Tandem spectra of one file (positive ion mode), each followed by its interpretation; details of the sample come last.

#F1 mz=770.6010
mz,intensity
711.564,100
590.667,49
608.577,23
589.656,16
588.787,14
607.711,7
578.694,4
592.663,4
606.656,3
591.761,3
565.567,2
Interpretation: Ion formula C42H86NNaO7P+; adduct and structure open. This scan alone may not settle the call. It comes off at 58.8 min.

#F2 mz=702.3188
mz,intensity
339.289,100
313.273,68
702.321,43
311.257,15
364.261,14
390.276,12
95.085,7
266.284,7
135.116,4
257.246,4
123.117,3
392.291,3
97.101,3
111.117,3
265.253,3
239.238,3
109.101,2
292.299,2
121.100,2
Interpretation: Candidate ion formulas, none certain: C39H45FN3O8+ (98% of fragment height). If right, neutral C39H44FN3O8, [M+H]+. If C39H45FN3O8+: fragment formulas: 311.257 C19H35O3+, 135.116 C10H15+, 95.085 C7H11+. It comes off at 58.8 min.

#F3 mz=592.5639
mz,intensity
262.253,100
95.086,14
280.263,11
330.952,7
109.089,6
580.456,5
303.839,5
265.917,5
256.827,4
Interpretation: Tentatively the lipid Cer 38:2;O2 (C38H73NO3, [M+H]+). Estimated probability 0.67. It comes off at 58.9 min.
Annotated peaks: 280.263 C18H34NO+; 262.253 C18H32N+; 95.086 C7H11+

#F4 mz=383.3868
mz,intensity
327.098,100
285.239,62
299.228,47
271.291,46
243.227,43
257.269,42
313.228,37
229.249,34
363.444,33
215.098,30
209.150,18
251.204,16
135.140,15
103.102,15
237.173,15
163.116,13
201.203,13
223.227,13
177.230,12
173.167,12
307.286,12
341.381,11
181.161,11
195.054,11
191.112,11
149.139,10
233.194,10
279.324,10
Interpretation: Ion formula probably C25H51O2+. This scan alone may not settle the call. Much of the strong signal is not assigned to this ion. It comes off at 59.1 min.

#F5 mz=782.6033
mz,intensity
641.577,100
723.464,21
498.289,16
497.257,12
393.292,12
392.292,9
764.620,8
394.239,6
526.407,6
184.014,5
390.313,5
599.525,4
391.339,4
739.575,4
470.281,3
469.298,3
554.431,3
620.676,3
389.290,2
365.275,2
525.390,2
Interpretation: Ion formula probably C45H85NO7P+. Likely class: Glycerophospholipids. Estimated probability 0.73. It comes off at 59.2 min.
Annotated peaks: 394.239 C25H32NO3+; 392.292 C20H43NO4P+; 390.313 C21H45NO3P+

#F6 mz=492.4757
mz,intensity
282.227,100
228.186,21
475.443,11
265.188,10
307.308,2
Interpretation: Ion formula C32H62NO2+; adduct and structure open. This scan alone may not settle the call. Much of the strong signal is not assigned to this ion. It comes off at 59.2 min.

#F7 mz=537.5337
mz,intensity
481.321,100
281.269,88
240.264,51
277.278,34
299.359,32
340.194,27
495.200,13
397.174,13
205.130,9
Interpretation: Ion formula C34H69N2O2+; adduct and structure open. This scan alone may not settle the call. It comes off at 59.3 min.

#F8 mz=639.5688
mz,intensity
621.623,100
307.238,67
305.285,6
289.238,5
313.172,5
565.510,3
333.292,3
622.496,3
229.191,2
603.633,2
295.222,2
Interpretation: Ion formula probably C43H75O3+. This scan alone may not settle the call. Much of the strong signal is not assigned to this ion. It comes off at 59.3 min.

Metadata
Organism or sample type: Mus musculus
Instrument: LTQ Orbitrap Velos
Method: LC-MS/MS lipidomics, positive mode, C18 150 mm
Strain: C57BL/6J
Extract: MPLEx chloroform/methanol, lipid phase
Time: 2 days
Treatment: West Nile virus E218A mutant
Material: brain cortex
Study: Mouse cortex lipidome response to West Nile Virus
